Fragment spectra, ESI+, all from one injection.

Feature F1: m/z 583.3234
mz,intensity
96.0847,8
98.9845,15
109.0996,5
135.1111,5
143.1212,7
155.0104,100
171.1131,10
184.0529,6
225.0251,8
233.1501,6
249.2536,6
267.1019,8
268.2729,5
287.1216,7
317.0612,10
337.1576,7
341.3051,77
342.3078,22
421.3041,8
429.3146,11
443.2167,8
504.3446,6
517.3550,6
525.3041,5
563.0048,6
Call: Tentative composition C27H52O11P+. This scan alone may not settle the call. Retention 7.1 min.
Annotated peaks: 98.9845: H4O4P+ | 109.0996: C8H13+ | 155.0104: C3H8O5P+ | 317.0612: C9H18O10P+ | 421.3041: C22H46O5P+ (loss of C5H6O6)

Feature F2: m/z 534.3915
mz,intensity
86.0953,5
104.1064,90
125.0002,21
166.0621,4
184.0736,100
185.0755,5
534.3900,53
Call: Ion formula C28H57NO6P+; adduct and structure open. This scan alone may not settle the call. Retention 7.2 min.

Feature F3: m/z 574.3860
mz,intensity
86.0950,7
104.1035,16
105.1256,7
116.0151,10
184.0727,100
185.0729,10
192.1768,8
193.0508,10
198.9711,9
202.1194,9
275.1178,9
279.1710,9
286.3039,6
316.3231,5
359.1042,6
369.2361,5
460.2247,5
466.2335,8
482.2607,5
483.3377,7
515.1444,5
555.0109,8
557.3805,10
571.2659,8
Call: Probably LPC 22:3 or its isomer PC O-22:3, C30H56NO7P, as [M+H]+. Retention 7.3 min.
Annotated peaks: 86.0950: C5H12N+ | 279.1710: C13H28O4P+

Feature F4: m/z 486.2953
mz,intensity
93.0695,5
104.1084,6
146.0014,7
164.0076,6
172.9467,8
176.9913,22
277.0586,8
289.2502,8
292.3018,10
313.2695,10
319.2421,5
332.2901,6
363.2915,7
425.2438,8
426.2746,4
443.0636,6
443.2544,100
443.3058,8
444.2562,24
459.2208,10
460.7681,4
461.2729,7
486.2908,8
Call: Tentative composition C23H46NNaO6P+. Retention 7.1 min.

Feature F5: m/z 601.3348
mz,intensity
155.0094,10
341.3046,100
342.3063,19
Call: A weak lead: LPI 18:0, C27H53O12P, [M+H]+. Retention 7.1 min.
Annotated peaks: 155.0094: C3H8O5P+ | 341.3046: C21H41O3+

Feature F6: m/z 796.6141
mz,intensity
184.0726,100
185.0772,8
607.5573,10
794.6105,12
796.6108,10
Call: Tentative composition C44H88NNaO7P+. Another ion of the same compound would help confirm this. Retention 7.2 min.

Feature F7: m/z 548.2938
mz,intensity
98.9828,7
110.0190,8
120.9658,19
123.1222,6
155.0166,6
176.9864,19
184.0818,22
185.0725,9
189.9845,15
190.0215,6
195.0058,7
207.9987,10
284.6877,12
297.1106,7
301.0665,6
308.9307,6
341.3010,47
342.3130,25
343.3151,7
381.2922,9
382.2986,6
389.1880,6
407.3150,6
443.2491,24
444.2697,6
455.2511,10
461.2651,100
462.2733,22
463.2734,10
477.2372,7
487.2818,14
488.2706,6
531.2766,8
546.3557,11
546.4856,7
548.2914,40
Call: Ion formula C24H48NNaO9P+; adduct and structure open. This scan alone may not settle the call. Retention 7.3 min.

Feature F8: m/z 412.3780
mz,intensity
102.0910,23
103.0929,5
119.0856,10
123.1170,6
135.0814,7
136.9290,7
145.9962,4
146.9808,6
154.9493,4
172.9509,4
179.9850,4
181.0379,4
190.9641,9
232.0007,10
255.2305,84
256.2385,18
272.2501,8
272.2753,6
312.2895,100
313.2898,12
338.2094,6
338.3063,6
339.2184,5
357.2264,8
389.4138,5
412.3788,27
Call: Tentative composition C25H50NO3+. This scan alone may not settle the call. Retention 7.2 min.
Annotated peaks: 102.0910: C5H12NO+ | 119.0856: C9H11+ | 123.1170: C9H15+ | 255.2305: C16H31O2+ (loss of C9H19NO) | 312.2895: C19H38NO2+ (loss of C6H12O) | 412.3788: C25H50NO3+ precursor

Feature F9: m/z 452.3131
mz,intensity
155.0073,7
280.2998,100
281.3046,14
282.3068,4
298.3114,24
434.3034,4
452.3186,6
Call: Tentative composition C22H47NO6P+. This scan alone may not settle the call. Retention 7.2 min.

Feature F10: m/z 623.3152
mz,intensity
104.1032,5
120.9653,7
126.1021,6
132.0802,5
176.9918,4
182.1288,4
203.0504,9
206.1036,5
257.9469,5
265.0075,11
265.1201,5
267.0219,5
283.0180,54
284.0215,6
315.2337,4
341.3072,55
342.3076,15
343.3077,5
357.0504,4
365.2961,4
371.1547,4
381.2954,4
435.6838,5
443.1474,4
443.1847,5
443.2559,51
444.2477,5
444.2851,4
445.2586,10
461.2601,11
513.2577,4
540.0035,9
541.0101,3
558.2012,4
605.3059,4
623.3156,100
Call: Ion formula C27H53NaO12P+; adduct and structure open. This scan alone may not settle the call. Retention 7.1 min.

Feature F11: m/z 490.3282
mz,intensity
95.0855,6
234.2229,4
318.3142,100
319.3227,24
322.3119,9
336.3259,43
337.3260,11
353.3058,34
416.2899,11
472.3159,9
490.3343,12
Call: Ion C25H49NO6P+, likely [M+H]+ of C25H48NO6P; structure open. Likely class: Glycerophospholipids. Retention 7.3 min.
Candidates for C25H48NO6P [M+H]+, with the chance of each: CCC=CCC=CCC=CCCCCCCCCCCNCCOP(=O)(O)OCC(O)CO (in silico) 0.06 | CCCCCCCCC=CCCCCCCCCC#COCC(O)COP(=O)(O)OCCN 0.04 | something else 0.90
Annotated peaks: 95.0855: C7H11+ | 318.3142: C22H40N+ (loss of C3H9O6P) | 336.3259: C22H42NO+ (loss of C3H7O5P) | 416.2899: C22H43NO4P+ (loss of C3H6O2) | 472.3159: C25H47NO5P+ (loss of H2O)

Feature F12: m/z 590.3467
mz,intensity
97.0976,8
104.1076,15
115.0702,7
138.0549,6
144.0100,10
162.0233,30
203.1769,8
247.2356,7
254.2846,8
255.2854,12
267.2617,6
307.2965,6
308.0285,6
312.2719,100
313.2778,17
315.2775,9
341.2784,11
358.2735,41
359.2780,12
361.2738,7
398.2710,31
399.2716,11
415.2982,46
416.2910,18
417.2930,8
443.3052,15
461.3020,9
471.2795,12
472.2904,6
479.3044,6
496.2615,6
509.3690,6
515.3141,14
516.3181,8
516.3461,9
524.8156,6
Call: Ion C28H52N3O8S+, likely [M+H]+ of C28H51N3O8S; structure open. Retention 7.1 min.
Annotated peaks: 138.0549: C7H8NO2+ | 144.0100: C5H6NO2S+ | 162.0233: C8H6N2S+• | 247.2356: C13H31N2O2+ | 315.2775: C21H35N2+ | 341.2784: C19H37N2O3+ | 358.2735: C23H36NO2+ | 415.2982: C22H43N2O3S+ (loss of C6H9NO5) | 416.2910: C21H42N3O3S+ (loss of C7H10O5) | 443.3052: C27H43N2OS+ (loss of CH9NO7) | 461.3020: C23H45N2O5S+ (loss of C5H7NO3) | 471.2795: C24H41NO8+• | 472.2904: C21H46NO8S+ (loss of C7H6N2) | 515.3141: C26H47N2O6S+ (loss of C2H5NO2)

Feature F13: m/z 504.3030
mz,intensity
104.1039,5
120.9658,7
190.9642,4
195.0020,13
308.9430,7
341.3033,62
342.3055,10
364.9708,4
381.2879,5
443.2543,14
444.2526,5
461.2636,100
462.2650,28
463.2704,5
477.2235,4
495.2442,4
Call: Probably LPE 18:0, C23H48NO7P, as [M+Na]+. This scan alone may not settle the call. Retention 7.4 min.
Annotated peaks: 195.0020: C3H9NaO6P+ | 341.3033: C21H41O3+ (loss of C2H7NNaO4P) | 461.2636: C21H43NaO7P+ (loss of C2H5N)

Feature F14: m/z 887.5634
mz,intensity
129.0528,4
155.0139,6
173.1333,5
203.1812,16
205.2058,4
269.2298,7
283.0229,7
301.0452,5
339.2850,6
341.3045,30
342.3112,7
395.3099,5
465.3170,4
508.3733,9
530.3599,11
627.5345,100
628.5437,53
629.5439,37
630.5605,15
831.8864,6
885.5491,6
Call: Ion formula C47H84O13P+; adduct and structure open. Retention 7.1 min.

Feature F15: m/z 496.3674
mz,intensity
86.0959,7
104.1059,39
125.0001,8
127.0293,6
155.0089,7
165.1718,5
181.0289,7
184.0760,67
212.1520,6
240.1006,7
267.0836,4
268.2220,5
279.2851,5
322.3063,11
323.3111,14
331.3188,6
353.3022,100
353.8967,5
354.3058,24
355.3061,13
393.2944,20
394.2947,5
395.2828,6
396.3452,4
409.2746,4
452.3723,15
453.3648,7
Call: Small ions: 104.1059 C5H14NO+, 86.0959 C5H12N+. Retention 7.3 min.

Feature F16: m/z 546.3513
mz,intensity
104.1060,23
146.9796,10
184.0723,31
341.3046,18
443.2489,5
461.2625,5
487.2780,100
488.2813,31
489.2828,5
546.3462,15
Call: A weak lead: LPC 18:0, C26H54NO7P, [M+Na]+. Retention 7.4 min.
Annotated peaks: 104.1060: C5H14NO+ | 341.3046: C21H41O3+ | 443.2489: C21H41NaO6P+ (loss of C5H13NO) | 461.2625: C21H43NaO7P+ (loss of C5H11N) | 487.2780: C23H45NaO7P+ (loss of C3H9N) | 546.3462: C26H54NNaO7P+ precursor

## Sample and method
Sample origin: Homo sapiens
Instrument: maXis
Preparation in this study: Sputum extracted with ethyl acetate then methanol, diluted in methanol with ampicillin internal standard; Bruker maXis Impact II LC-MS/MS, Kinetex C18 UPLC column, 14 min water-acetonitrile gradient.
Material: sputum
Extract: ethyl acetate and methanol
Method: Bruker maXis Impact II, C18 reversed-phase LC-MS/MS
Clinical group: cystic fibrosis
Title: Longitudinal CF Sputum Samples
